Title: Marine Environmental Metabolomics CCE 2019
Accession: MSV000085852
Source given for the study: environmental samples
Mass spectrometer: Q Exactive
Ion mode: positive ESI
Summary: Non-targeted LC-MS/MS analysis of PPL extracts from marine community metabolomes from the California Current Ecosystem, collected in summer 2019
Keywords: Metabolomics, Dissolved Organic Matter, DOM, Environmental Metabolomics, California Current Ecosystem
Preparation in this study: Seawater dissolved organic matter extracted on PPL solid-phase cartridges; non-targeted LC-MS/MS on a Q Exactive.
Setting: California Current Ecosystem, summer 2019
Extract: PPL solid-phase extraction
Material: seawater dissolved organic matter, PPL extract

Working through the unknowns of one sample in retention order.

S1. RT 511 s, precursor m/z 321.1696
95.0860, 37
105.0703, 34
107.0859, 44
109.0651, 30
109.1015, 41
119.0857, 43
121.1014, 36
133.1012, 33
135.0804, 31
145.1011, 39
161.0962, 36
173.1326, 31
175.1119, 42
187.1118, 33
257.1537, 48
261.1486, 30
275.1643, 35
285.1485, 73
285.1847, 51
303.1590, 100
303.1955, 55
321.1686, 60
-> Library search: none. No formula scored well. Neutral losses: H2O to 303.1590, 2 H2O to 285.1485, CH2O2 + H2O to 257.1537, C6H10O4 to 175.1119. By mass alone: 173.1326 C13H17+, 161.0962 C11H13O+, 135.0804 C9H11O+, 119.0857 C9H11+, 109.1015 C8H13+, 109.0651 C7H9O+, 107.0859 C8H11+, 105.0703 C8H9+, 95.0860 C7H11+.

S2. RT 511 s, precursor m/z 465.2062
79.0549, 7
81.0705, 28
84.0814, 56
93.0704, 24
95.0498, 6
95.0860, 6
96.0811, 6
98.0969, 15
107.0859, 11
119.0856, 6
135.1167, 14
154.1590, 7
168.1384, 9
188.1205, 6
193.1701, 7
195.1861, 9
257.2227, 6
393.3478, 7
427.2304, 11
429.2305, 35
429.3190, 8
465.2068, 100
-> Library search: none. No formula scored well. Neutral losses: HCl to 429.2305. By mass alone: 168.1384 C10H18NO+, 154.1590 C10H20N+, 135.1167 C10H15+, 119.0856 C9H11+, 107.0859 C8H11+, 98.0969 C6H12N+, 96.0811 C6H10N+, 95.0860 C7H11+, 95.0498 C6H7O+, 93.0704 C7H9+, 84.0814 C5H10N+, 81.0705 C6H9+, 79.0549 C6H7+. Possible markers: 84.0814 (lysine or pipecolate immonium).

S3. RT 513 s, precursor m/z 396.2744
79.0549, 35 [C6H7+]
81.0705, 28 [C6H9+]
91.0547, 78 [C7H7+]
93.0705, 47 [C7H9+]
95.0860, 27 [C7H11+]
105.0703, 51 [C8H9+]
107.0859, 29 [C8H11+]
117.0703, 47 [C9H9+]
119.0858, 100 [C9H11+]
129.0701, 45 [C10H9+]
131.0857, 45 [C10H11+]
133.1014, 29
135.0806, 26 [C9H11O+]
143.0856, 33 [C11H11+]
145.1013, 39
147.0805, 61 [C10H11O+]
147.1167, 30 [C11H15+]
159.1170, 32 [C12H15+]
169.1011, 34 [C13H13+]
187.1120, 22 [C13H15O+]
189.1273, 24 [C13H17O+]
361.2013, 26
-> C22H38NO5+; most likely C22H34O5 as [M+NH4]+. No structure assigned.

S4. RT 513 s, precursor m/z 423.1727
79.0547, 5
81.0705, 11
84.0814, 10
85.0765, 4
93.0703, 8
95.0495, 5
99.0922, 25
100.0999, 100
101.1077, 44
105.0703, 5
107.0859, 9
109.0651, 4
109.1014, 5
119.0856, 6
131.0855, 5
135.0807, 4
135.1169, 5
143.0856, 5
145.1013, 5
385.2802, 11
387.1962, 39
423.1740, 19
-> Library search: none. No formula scored well. Neutral losses: HCl to 387.1962. By mass alone: 143.0856 C11H11+, 135.1169 C10H15+, 119.0856 C9H11+, 109.1014 C8H13+, 107.0859 C8H11+, 105.0703 C8H9+, 101.1077 C5H13N2+, 99.0922 C5H11N2+, 93.0703 C7H9+, 84.0814 C5H10N+, 81.0705 C6H9+, 79.0547 C6H7+.

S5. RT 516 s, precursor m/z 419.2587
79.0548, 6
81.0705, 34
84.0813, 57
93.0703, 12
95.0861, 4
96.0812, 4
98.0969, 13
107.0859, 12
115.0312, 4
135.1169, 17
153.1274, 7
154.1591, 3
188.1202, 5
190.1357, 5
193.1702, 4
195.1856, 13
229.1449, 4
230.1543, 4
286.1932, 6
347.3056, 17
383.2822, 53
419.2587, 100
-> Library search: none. No formula scored well. By mass alone: 154.1591 C10H20N+, 153.1274 C10H17O+, 135.1169 C10H15+, 107.0859 C8H11+, 98.0969 C6H12N+, 96.0812 C6H10N+, 95.0861 C7H11+, 93.0703 C7H9+, 84.0813 C5H10N+, 81.0705 C6H9+, 79.0548 C6H7+. Possible markers: 84.0813 (lysine or pipecolate immonium).

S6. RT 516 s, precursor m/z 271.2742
93.0704, 2
95.0861, 4
107.0860, 2
109.1015, 4
119.0859, 2
133.1012, 3
145.1013, 4
157.1009, 3
169.1008, 2
171.1166, 2
173.0958, 2
183.1747, 2
187.1119, 6
211.1126, 2
211.1477, 3
213.1271, 2
229.1585, 3
239.0284, 3
240.2322, 100 [C15H30NO+ loss of CH5N]
253.1586, 3
254.2478, 13 [C16H32NO+ loss of NH3]
271.2743, 32 [C16H35N2O+ precursor]
-> [M+H]+ of C16H34N2O; a weak lead is N-[3-(methylamino)propyl]dodecanamide, CCCCCCCCCCCC(=O)NCCCNC or something close to it.
Structure candidates for C16H34N2O [M+H]+, most likely first: N-[3-(methylamino)propyl]dodecanamide, CCCCCCCCCCCC(=O)NCCCNC (62%); not listed (38%)

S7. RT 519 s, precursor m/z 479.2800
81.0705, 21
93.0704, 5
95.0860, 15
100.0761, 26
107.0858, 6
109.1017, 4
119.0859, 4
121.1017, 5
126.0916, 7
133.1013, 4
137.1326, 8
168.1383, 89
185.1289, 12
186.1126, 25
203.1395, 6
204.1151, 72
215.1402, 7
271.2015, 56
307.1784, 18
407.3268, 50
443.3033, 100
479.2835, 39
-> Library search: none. No formula scored well. By mass alone: 168.1383 C10H18NO+, 137.1326 C10H17+, 126.0916 C7H12NO+, 107.0858 C8H11+, 100.0761 C5H10NO+, 95.0860 C7H11+, 93.0704 C7H9+, 81.0705 C6H9+.

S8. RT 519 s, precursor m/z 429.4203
79.0548, 7 [C6H7+]
81.0705, 37 [C6H9+]
84.0814, 18 [C5H10N+]
93.0704, 9 [C7H9+]
95.0496, 4
95.0860, 22 [C7H11+]
107.0858, 12 [C8H11+]
109.1015, 19 [C8H13+]
119.0857, 4
121.1014, 13
123.1170, 11 [C9H15+]
135.1170, 14 [C10H15+]
137.1325, 6 [C10H17+]
138.1277, 15 [C9H16N+]
140.1434, 13 [C9H18N+]
149.1325, 15 [C11H17+]
154.1591, 7 [C10H20N+]
205.1950, 5 [C15H25+]
208.2060, 34 [C14H26N+]
276.2685, 100 [C19H34N+]
347.3051, 4
429.4203, 59 [C29H53N2+ precursor]
-> [M+H]+ of C29H52N2; a weak lead is CC(C)=CCNCCCCN(CC=C(C)C)CC1C(C)=CCC2C(C)(C)CCCC12C or something close to it.
Structure candidates for C29H52N2 [M+H]+, most likely first: CC(C)=CCNCCCCN(CC=C(C)C)CC1C(C)=CCC2C(C)(C)CCCC12C (19%); CC(C)=CCCC(C)=CCCC(C)=CCNCCCCNCC=C(C)CCC=C(C)C (in silico) (10%); not listed (71%)

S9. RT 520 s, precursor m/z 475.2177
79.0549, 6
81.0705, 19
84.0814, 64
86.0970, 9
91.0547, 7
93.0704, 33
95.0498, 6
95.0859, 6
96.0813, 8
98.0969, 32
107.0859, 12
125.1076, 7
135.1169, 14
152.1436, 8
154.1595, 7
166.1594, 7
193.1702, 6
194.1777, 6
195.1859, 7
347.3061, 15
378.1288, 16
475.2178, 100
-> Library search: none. No formula scored well. By mass alone: 166.1594 C11H20N+, 154.1595 C10H20N+, 152.1436 C10H18N+, 135.1169 C10H15+, 125.1076 C7H13N2+, 107.0859 C8H11+, 98.0969 C6H12N+, 96.0813 C6H10N+, 95.0859 C7H11+, 95.0498 C6H7O+, 93.0704 C7H9+, 91.0547 C7H7+, 86.0970 C5H12N+, 84.0814 C5H10N+, 81.0705 C6H9+, 79.0549 C6H7+. Possible markers: 84.0814 (lysine or pipecolate immonium).

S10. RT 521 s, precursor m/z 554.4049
81.0704, 5 [C6H9+]
93.0703, 4 [C7H9+]
95.0860, 9 [C7H11+]
104.1074, 5 [C5H14NO+]
107.0859, 6 [C8H11+]
109.1016, 4 [C8H13+]
119.0858, 4 [C9H11+]
121.1014, 7
149.1325, 5 [C11H17+]
156.1019, 15 [C8H14NO2+]
184.0736, 5 [C9H12O4+•]
238.1800, 6 [C14H24NO2+]
266.2123, 4 [C16H28NO2+]
268.1913, 5 [C15H26NO3+]
294.2067, 4 [C17H28NO3+]
312.2169, 16 [C17H30NO4+]
444.3488, 5 [C28H46NO3+]
462.3589, 5 [C28H48NO4+ loss of C3H8O3]
500.3740, 5 [C31H50NO4+ loss of 3 H2O]
518.3828, 17
536.3936, 23
554.4051, 100 [C31H56NO7+ precursor]
-> C31H56NO7+; most likely C31H55NO7 as [M+H]+. No structure assigned.

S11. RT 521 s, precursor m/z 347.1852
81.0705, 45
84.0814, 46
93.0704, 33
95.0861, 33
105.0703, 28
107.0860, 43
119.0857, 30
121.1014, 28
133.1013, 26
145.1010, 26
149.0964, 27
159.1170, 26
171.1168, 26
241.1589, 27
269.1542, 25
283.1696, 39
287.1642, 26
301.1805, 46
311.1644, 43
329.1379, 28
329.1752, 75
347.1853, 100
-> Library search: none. No formula scored well. Neutral losses: H2O to 329.1752, 2 H2O to 311.1644, CH2O2 to 301.1805, CH2O2 + H2O to 283.1696. By mass alone: 171.1168 C13H15+, 159.1170 C12H15+, 149.0964 C10H13O+, 119.0857 C9H11+, 107.0860 C8H11+, 105.0703 C8H9+, 95.0861 C7H11+, 93.0704 C7H9+, 84.0814 C5H10N+, 81.0705 C6H9+. Possible markers: 84.0814 (lysine or pipecolate immonium).

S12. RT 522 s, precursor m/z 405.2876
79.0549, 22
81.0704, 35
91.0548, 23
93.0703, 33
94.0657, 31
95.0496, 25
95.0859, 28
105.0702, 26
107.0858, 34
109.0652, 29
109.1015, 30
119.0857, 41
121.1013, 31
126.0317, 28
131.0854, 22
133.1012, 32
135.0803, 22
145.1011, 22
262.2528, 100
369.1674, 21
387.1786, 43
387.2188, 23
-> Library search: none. No formula scored well. By mass alone: 131.0854 C10H11+, 119.0857 C9H11+, 109.1015 C8H13+, 109.0652 C7H9O+, 107.0858 C8H11+, 105.0702 C8H9+, 95.0859 C7H11+, 95.0496 C6H7O+, 94.0657 C6H8N+, 93.0703 C7H9+, 91.0548 C7H7+, 81.0704 C6H9+, 79.0549 C6H7+. Possible markers: 91.0548 (benzyl or tropylium).

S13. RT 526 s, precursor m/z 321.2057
81.0704, 58 [C6H9+]
93.0704, 65 [C7H9+]
95.0860, 83 [C7H11+]
107.0859, 76 [C8H11+]
109.1015, 59 [C8H13+]
111.0444, 59 [C6H7O2+]
119.0858, 64 [C9H11+]
133.1012, 53
135.0804, 48 [C9H11O+]
145.1012, 61
149.0962, 61 [C10H13O+]
151.0754, 57 [C9H11O2+]
159.1168, 49 [C12H15+]
173.1328, 48 [C13H17+]
175.1117, 53 [C12H15O+]
187.1116, 54 [C13H15O+]
201.1274, 47 [C14H17O+]
257.1534, 58 [C17H21O2+ loss of C2H8O2]
275.1646, 49 [C17H23O3+ loss of C2H6O]
303.1593, 100
303.1960, 89 [C19H27O3+ loss of H2O]
321.2064, 78 [C19H29O4+ precursor]
-> C19H29O4+; most likely C19H28O4 as [M+H]+. No structure assigned.

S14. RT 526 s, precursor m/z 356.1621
105.0702, 5 [C8H9+]
126.0221, 6
149.0960, 5 [C10H13O+]
151.0753, 35 [C9H11O2+]
159.0805, 3
171.0803, 8 [C12H11O+]
173.0961, 4 [C12H13O+]
177.0546, 12 [C10H9O3+]
177.0908, 5 [C11H13O2+]
201.0909, 3
207.0569, 5 [C12H12ClO+]
215.1430, 5 [C15H19O+]
217.1221, 3
219.1015, 39 [C13H15O3+]
231.1743, 3
243.1379, 64 [C16H19O2+]
245.1171, 12 [C15H17O3+]
261.1484, 24 [C16H21O3+ loss of C2H6ClNO]
279.1147, 7 [C16H20ClO2+ loss of C2H7NO2]
285.1487, 7
303.1589, 100
339.1361, 10 [C18H24ClO4+ loss of NH3]
-> Best ion formula, uncertain: C18H27ClNO4+.

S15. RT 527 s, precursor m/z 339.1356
105.0702, 17 [C8H9+]
107.0495, 8 [C7H7O+]
107.0859, 14 [C8H11+]
109.0652, 8 [C7H9O+]
131.0856, 9 [C10H11+]
149.0961, 14 [C10H13O+]
151.0754, 77 [C9H11O2+]
157.1011, 12 [C12H13+]
159.0803, 10 [C11H11O+]
171.0804, 20 [C12H11O+]
173.0961, 13 [C12H13O+]
177.0547, 37 [C10H9O3+]
177.0906, 11 [C11H13O2+]
207.0570, 11 [C12H12ClO+]
215.1431, 12 [C15H19O+]
217.1221, 9 [C14H17O2+]
219.1015, 75 [C13H15O3+]
243.1379, 100 [C16H19O2+ loss of C2H5ClO2]
245.1172, 20 [C15H17O3+ loss of C3H7ClO]
261.1483, 34
285.1485, 10 [C18H21O3+ loss of H3ClO]
303.1590, 56 [C18H23O4+ loss of HCl]
-> Best ion formula, uncertain: C18H24ClO4+. This ion alone may not settle the call.

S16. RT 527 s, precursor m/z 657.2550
95.0861, 2
107.0860, 3
131.0859, 2
133.1015, 2
159.0804, 3
206.0456, 3
212.1070, 12 [C14H14NO+]
220.0609, 3
238.1106, 2
239.1185, 10 [C15H15N2O+]
240.1261, 6
241.1338, 10 [C15H17N2O+]
254.1052, 18 [C15H14N2O2+•]
267.1129, 100 [C16H15N2O2+]
284.1138, 7 [C13H18NO6+]
285.1232, 14
339.0977, 13 [C18H15N2O5+]
373.1384, 2
399.1192, 7 [C20H19N2O7+]
420.1948, 5
585.4234, 4
657.2635, 4 [C35H37N4O9+ precursor]
-> C35H37N4O9+; most likely C35H36N4O9 as [M+H]+. No structure assigned.

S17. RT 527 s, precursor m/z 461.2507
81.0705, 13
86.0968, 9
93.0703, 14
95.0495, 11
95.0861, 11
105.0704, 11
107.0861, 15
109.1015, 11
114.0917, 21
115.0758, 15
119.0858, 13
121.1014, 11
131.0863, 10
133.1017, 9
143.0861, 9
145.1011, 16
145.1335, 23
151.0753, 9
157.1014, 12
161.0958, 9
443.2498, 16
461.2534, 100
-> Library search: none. No formula scored well. By mass alone: 157.1014 C12H13+, 145.1335 C7H17N2O+, 143.0861 C11H11+, 131.0863 C10H11+, 119.0858 C9H11+, 115.0758 C6H11O2+, 114.0917 C6H12NO+, 109.1015 C8H13+, 107.0861 C8H11+, 105.0704 C8H9+, 95.0861 C7H11+, 95.0495 C6H7O+, 93.0703 C7H9+, 86.0968 C5H12N+, 81.0705 C6H9+. Possible markers: 86.0968 (leucine or isoleucine immonium).

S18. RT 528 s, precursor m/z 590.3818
81.0707, 15 [C6H9+]
93.0703, 10 [C7H9+]
95.0496, 7 [C6H7O+]
95.0860, 17 [C7H11+]
104.1075, 16 [C5H14NO+]
105.0703, 8 [C8H9+]
107.0859, 15 [C8H11+]
109.0652, 11 [C7H9O+]
109.1015, 12 [C8H13+]
119.0860, 9 [C9H11+]
121.1014, 9
133.1015, 9
135.0804, 18 [C9H11O+]
135.1172, 8 [C10H15+]
156.1023, 9 [C8H14NO2+]
184.0738, 25 [C5H15NO4P+]
214.2168, 8 [C13H28NO+]
284.2229, 10 [C16H30NO3+]
312.2183, 8 [C17H30NO4+]
518.3839, 17
536.3936, 23
554.4056, 100
-> Best ion formula, uncertain: C30H57NO8P+. This spectrum alone may not be enough to confirm it.

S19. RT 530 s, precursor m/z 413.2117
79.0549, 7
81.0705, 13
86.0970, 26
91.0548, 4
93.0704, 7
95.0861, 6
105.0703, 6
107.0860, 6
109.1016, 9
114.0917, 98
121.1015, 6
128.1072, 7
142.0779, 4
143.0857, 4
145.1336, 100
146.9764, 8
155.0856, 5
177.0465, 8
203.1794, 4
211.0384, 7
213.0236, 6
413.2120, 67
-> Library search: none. No formula scored well. By mass alone: 155.0856 C12H11+, 145.1336 C7H17N2O+, 128.1072 C7H14NO+, 114.0917 C6H12NO+, 109.1016 C8H13+, 107.0860 C8H11+, 105.0703 C8H9+, 95.0861 C7H11+, 93.0704 C7H9+, 86.0970 C5H12N+, 81.0705 C6H9+, 79.0549 C6H7+. Possible markers: 86.0970 (leucine or isoleucine immonium).

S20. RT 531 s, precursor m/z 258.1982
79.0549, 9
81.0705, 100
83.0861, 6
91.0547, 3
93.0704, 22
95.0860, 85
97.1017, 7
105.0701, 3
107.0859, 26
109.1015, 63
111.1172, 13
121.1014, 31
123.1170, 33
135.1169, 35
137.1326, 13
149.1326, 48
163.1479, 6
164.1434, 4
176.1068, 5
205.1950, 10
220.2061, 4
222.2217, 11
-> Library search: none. No formula scored well. Neutral losses: HCl to 222.2217. By mass alone: 149.1326 C11H17+, 137.1326 C10H17+, 135.1169 C10H15+, 123.1170 C9H15+, 111.1172 C8H15+, 109.1015 C8H13+, 107.0859 C8H11+, 97.1017 C7H13+, 95.0860 C7H11+, 93.0704 C7H9+, 83.0861 C6H11+, 81.0705 C6H9+, 79.0549 C6H7+.

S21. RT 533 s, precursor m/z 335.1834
81.0706, 9 [C6H9+]
93.0703, 8 [C7H9+]
95.0860, 13 [C7H11+]
105.0703, 9 [C8H9+]
107.0858, 9 [C8H11+]
109.1015, 12 [C8H13+]
119.0857, 11 [C9H11+]
121.1014, 9
133.1014, 9
137.0963, 13 [C9H13O+]
145.1012, 9
151.0754, 7 [C9H11O2+]
159.1169, 7 [C12H15+]
161.0959, 7 [C11H13O+]
171.1171, 8 [C13H15+]
197.1327, 7 [C15H17+]
271.1695, 7
299.1641, 7
299.2003, 12
317.1745, 11
317.2113, 9
335.1831, 100 [C17H28NaO5+ precursor]
-> Best ion formula, uncertain: C17H28NaO5+. This ion alone may not settle the call.

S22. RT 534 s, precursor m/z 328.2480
81.0704, 5 [C6H9+]
95.0859, 6 [C7H11+]
98.0604, 3
98.0968, 4
99.0808, 5 [C6H11O+]
123.0806, 4 [C8H11O+]
135.1167, 3
140.1069, 30 [C8H14NO+]
141.0909, 5 [C8H13O2+]
158.1174, 100 [C8H16NO2+]
176.1280, 43 [C8H18NO3+]
310.2372, 12
328.2479, 30 [C18H34NO4+ precursor]
-> Likely CC(C)CC1NC(=O)CCCCCCCC(C)OC(=O)CC1O or a close isomer (C18H33NO4, [M+H]+).
Structure candidates for C18H33NO4 [M+H]+, most likely first: CC(C)CC1NC(=O)CCCCCCCC(C)OC(=O)CC1O (32%); not listed (68%)
